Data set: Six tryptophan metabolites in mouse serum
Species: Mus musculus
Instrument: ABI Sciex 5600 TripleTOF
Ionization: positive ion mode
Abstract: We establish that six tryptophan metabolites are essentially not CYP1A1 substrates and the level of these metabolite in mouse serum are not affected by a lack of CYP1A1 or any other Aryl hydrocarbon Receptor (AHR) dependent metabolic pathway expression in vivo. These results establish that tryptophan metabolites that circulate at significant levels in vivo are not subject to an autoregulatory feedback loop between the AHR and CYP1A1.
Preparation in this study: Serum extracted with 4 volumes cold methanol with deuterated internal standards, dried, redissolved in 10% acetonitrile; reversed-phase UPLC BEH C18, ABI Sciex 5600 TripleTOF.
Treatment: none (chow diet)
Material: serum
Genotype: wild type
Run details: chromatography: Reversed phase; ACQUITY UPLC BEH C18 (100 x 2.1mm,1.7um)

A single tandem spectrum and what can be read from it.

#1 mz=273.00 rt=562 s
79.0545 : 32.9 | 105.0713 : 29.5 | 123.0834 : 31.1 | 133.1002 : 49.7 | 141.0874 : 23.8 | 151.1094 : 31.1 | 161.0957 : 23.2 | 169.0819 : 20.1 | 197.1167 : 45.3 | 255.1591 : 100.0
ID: Reads as inorganic or metal-containing ion. A better scan would help confirm this. (p = 0.78)
